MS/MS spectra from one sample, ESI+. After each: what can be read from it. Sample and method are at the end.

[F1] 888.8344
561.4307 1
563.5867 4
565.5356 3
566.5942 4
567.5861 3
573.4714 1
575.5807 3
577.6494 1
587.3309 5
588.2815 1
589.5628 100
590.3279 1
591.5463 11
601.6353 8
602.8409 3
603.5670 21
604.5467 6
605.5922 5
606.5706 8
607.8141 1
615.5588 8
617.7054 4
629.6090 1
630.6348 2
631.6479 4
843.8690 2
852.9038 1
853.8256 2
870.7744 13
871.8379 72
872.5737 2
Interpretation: Best ion formula, uncertain: C57H110NO5+. A better scan would help confirm this. Elutes at 72.1 min.

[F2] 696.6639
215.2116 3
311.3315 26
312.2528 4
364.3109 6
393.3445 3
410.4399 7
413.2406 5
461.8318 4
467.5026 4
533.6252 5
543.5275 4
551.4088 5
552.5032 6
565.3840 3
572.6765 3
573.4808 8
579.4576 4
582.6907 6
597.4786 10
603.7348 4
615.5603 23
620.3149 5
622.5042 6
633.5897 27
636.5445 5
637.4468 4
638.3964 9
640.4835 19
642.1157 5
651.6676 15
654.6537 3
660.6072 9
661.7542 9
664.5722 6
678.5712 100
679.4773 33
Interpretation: Best ion formula, uncertain: C47H86NO2+. Elutes at 73.0 min.

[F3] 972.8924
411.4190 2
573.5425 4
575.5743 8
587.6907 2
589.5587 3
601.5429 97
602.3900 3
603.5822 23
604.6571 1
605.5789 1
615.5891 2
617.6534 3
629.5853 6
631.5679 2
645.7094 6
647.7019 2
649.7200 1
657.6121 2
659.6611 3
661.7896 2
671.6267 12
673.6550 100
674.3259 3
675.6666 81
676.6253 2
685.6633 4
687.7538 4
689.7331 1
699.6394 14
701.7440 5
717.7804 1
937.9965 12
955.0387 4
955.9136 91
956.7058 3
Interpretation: Ion formula C62H118NO6+; adduct and structure open. A better scan would help confirm this. Elutes at 72.8 min.

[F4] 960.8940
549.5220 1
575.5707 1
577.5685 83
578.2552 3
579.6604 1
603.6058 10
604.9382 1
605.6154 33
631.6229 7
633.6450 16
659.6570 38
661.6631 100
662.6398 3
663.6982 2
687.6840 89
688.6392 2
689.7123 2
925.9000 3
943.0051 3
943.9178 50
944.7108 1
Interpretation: Best ion formula, uncertain: C61H118NO6+. A better scan would help confirm this. Elutes at 72.8 min.

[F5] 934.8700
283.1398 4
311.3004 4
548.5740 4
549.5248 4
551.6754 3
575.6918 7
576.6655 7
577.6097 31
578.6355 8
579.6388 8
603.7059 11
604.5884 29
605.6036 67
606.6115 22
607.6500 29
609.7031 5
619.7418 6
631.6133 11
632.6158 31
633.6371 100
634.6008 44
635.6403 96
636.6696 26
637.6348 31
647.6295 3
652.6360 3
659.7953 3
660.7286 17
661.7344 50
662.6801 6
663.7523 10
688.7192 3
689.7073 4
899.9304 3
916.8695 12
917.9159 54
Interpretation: Best ion formula, uncertain: C59H114NO6+. The selected precursor is its M+2 isotope peak. Elutes at 72.7 min.

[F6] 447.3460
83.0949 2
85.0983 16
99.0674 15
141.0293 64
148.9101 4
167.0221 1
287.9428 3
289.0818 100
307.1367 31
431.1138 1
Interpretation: Best ion formula, uncertain: C28H47O4+. A better scan would help confirm this. Some main peaks are unassigned, so the spectrum may be mixed. Elutes at 72.4 min.

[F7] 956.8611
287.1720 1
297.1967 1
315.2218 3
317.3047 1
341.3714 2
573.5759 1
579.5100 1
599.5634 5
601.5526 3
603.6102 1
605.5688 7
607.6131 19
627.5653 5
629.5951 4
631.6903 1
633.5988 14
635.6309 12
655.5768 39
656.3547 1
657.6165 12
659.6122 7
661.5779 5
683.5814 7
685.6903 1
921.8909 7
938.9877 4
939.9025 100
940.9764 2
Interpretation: Best ion formula, uncertain: C61H114NO6+. Some main peaks are unassigned, so the spectrum may be mixed. Elutes at 72.2 min.

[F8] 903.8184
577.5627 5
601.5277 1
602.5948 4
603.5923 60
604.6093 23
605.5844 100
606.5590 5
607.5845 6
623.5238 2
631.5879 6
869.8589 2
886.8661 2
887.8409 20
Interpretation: Best ion formula, uncertain: C57H108NO6+. The selected precursor is its M+1 isotope peak. Elutes at 73.2 min.

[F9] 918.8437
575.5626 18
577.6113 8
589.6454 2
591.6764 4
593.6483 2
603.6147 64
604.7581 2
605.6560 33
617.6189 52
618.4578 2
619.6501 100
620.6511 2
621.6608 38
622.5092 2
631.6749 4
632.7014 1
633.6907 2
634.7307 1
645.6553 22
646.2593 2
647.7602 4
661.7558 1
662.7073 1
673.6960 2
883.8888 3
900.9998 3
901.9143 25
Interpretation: Best ion formula, uncertain: C58H112NO6+. A better scan would help confirm this. Elutes at 72.3 min.

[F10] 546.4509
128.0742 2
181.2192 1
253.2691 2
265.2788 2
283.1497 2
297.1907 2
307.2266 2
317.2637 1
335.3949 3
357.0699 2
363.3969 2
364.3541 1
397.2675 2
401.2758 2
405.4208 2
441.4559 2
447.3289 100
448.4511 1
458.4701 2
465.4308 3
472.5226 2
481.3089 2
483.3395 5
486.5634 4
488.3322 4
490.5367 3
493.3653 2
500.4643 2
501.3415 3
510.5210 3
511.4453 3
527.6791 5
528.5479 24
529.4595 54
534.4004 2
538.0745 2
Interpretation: Best ion formula, uncertain: C34H60NO4+. A better scan would help confirm this. Some main peaks are unassigned, so the spectrum may be mixed. Elutes at 72.5 min.

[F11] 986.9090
575.6039 2
577.5724 3
601.6562 1
603.6438 57 C42H83O+
604.5569 1
605.6254 5 C41H81O2+
631.6510 4
659.6906 5
685.7171 13
687.7225 100
688.7933 2
689.7344 5
713.7122 7
715.7600 2
951.9816 3
969.9681 41
970.6949 1
Interpretation: Ion formula C63H120NO6+; adduct and structure open. Class: Glycerolipids. A better scan would help confirm this. Elutes at 72.9 min.

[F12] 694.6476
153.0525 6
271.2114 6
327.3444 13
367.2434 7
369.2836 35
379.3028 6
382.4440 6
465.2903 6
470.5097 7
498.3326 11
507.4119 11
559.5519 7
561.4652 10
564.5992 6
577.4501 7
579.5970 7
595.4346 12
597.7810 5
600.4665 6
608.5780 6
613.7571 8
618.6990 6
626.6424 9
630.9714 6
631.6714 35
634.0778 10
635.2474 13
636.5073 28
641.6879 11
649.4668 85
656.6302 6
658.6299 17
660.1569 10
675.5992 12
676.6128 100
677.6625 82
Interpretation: Best ion formula, uncertain: C47H84NO2+. A better scan would help confirm this. Elutes at 72.0 min.

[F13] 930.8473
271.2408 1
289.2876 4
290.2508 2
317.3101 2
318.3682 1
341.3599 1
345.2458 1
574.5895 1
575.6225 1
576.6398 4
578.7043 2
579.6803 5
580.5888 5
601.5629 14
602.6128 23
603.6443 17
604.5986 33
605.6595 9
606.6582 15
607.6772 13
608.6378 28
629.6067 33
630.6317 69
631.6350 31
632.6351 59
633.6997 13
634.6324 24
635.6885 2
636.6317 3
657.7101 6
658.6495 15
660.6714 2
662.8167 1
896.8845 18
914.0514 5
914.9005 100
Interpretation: Best ion formula, uncertain: C59H112NO6+. Elutes at 72.1 min.

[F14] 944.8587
574.6366 2
575.5520 6
576.5461 10
577.6036 1
590.6167 4
601.5901 25 C41H77O2+
602.5712 39 C36H76NO5+
603.5707 13 C40H75O3+
604.5957 21
606.6809 1
616.7073 2
617.7032 12
618.6095 25
619.6251 4
620.5836 5
629.5778 7
630.6700 15
631.6497 8
632.6438 17
643.6606 6
644.6610 13
645.6516 32 C44H85O2+
646.6472 80 C43H84NO2+
647.6697 21 C44H87O2+
648.6603 47 C47H84+•
649.4835 1
658.7090 3
660.6473 3
671.6401 5
672.6511 16 C41H86NO5+
673.6940 2
674.7009 5
910.9045 14
928.0933 5
928.9261 100
929.6151 3
Interpretation: Best ion formula, uncertain: C60H114NO6+. A better scan would help confirm this. Elutes at 72.1 min.

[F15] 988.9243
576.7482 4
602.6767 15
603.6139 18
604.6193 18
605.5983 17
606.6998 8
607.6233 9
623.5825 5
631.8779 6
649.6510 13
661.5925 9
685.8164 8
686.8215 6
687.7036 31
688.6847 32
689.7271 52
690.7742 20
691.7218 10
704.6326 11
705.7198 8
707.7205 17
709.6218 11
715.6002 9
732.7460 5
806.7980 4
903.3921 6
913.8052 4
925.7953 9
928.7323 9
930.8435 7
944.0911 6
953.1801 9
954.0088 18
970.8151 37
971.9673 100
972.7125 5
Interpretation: Best ion formula, uncertain: C63H122NO6+. Elutes at 72.4 min.

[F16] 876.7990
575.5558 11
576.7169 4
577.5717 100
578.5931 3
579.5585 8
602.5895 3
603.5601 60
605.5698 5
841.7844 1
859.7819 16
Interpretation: Ion formula C55H106NO6+; adduct and structure open. A better scan would help confirm this. Elutes at 72.2 min.

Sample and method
Organism: Mus musculus
Acquired on: LTQ Orbitrap Velos
Preparation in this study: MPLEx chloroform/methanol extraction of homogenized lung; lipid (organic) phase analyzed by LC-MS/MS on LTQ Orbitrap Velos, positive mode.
Time: 2 days
Method: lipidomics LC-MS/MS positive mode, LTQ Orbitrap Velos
Material: lung
Title: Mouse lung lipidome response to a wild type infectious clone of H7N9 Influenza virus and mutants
Keywords: omics, lipidomics, H7N9
MassIVE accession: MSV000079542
